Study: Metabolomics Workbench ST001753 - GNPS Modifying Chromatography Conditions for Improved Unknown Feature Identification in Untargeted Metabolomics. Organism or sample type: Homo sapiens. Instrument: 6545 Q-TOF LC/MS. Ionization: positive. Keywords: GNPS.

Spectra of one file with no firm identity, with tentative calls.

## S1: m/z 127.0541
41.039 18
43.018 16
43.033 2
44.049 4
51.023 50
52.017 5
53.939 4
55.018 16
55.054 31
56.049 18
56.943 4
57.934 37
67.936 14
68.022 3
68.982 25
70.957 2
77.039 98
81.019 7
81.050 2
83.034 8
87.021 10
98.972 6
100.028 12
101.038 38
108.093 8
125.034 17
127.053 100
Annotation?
Tentative composition C10H7+.

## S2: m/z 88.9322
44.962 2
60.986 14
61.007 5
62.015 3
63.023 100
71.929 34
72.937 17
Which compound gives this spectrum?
Likely inorganic or metal-containing ion. Confidence 0.80.

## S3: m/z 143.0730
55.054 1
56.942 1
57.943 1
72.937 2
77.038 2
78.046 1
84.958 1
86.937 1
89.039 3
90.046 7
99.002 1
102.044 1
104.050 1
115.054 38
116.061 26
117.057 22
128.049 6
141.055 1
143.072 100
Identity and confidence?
Neutral losses: HCN to 116.061. By mass alone: 128.049 C9H6N+, 115.054 C9H7+. No confident formula. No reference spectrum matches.

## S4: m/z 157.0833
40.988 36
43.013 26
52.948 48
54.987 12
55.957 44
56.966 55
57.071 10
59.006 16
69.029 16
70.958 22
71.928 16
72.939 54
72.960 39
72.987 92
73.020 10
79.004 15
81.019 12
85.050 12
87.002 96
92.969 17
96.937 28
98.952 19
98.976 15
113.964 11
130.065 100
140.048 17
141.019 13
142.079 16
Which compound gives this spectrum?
No confident formula. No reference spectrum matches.

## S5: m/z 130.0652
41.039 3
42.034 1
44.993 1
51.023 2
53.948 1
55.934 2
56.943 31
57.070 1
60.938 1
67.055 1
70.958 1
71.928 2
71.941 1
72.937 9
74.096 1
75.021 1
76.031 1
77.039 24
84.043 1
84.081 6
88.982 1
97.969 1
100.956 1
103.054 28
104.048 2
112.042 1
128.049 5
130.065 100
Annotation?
The ion is C9H8N+. Confidence 1.00.
Peaks: 41.039: C3H5+; 51.023: C4H3+; 77.039: C6H5+; 103.054: C8H7+; 104.048: C7H6N+; 130.065: C9H8N+ precursor

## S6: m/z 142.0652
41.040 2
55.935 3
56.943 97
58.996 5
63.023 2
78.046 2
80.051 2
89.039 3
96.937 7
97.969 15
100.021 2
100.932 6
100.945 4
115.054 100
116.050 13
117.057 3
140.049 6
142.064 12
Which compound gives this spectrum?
Ion C10H8N+, likely [M+H]+ of C10H7N; structure open. Confidence 0.70.
Chance of each structure for C10H7N [M+H]+: 3H-indene-5-carbonitrile, N#Cc1ccc2c(c1)CC=C2: 16%; 3H-indene-4-carbonitrile, N#Cc1cccc2c1CC=C2: 8%; other: 76%
Peaks: 115.054: C9H7+; 116.050: C8H6N+; 142.064: C10H8N+ precursor

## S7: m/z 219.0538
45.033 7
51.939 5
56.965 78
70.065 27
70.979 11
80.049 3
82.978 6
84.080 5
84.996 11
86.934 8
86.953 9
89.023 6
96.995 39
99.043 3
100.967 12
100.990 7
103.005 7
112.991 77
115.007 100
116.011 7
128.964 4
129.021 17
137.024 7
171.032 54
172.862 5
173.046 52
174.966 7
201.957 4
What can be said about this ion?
Probably not a sample metabolite as such: calcium adduct ion, CaC7H15O5+. Confidence 0.93.

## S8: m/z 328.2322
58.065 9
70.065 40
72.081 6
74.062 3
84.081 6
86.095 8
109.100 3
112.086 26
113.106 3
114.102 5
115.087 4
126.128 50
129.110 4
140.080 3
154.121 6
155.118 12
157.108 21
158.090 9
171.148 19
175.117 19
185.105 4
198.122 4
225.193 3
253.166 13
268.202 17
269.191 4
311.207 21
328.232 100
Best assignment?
By mass alone: 157.108 C6H13N4O+, 155.118 C8H15N2O+, 126.128 C8H16N+, 115.087 C5H11N2O+, 114.102 C5H12N3+, 112.086 C5H10N3+, 109.100 C8H13+, 84.081 C5H10N+, 72.081 C4H10N+, 70.065 C4H8N+, 58.065 C3H8N+. No confident formula. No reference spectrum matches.
